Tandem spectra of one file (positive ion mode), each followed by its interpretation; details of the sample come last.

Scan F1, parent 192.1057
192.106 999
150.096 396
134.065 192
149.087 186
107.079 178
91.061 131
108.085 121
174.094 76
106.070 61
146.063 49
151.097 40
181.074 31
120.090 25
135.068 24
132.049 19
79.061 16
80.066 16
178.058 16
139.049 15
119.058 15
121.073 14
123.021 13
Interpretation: Candidate ion formulas, none certain: C8H18NO2S+ (48% of fragment height). If right, neutral C8H17NO2S, [M+H]+. Neutral losses: C2H2O to 150.096. Retention 2.5 min.

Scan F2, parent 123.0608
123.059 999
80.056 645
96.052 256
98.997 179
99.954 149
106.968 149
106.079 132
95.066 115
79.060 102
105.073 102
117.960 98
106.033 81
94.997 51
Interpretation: Neutral losses: CO to 95.066, HNCO to 80.056. Retention 2.5 min.

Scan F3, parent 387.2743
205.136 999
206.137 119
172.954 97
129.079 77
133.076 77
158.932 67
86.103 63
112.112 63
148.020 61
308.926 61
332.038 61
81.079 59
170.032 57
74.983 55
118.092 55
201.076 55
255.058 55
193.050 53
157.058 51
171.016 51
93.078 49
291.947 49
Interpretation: Ion formula probably C20H36N4NaO2+. A better scan would help confirm this. Retention 2.8 min.

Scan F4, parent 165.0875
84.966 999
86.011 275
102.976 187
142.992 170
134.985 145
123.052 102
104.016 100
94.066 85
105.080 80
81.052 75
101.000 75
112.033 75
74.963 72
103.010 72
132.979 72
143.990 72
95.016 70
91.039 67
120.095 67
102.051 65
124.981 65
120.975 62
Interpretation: Not annotated. Retention 2.9 min.

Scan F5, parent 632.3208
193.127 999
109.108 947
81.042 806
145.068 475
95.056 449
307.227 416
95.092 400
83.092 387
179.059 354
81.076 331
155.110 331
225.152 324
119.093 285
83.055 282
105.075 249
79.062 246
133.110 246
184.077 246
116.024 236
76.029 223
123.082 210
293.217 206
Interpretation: Unknown. Retention 2.9 min.

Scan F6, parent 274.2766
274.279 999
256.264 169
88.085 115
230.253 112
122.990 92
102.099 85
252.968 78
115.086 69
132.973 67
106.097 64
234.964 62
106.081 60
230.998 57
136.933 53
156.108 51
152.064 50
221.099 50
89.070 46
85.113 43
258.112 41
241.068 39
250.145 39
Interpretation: Unassigned. Retention 3.0 min.

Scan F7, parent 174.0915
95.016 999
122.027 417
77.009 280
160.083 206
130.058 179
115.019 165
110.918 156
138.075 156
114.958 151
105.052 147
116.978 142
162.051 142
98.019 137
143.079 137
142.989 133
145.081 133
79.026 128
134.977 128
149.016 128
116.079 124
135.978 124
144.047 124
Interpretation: Neutral losses: C3H9N to 115.019. Retention 3.0 min.

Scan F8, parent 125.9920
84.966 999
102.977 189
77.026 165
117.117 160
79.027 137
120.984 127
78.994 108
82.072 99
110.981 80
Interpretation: Likely inorganic or metal-containing ion. Retention 3.0 min.

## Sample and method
Sample origin: Mus musculus
MS platform: impact
Study design: Mouse ears were infected intradermally with Leishmania major or left uninfected, and tissue from the lesion center and the surrounding edge was collected 8 weeks later. The study asks how infection changes host tissue metabolite profiles, mainly glycerophosphocholines.
Run details: time: 8 weeks post-infection; extract: aqueous (50% methanol); material: ear tissue, lesion site or matched center; treatment: uninfected control
Data set: Leishmania major ear infection Apr 2017
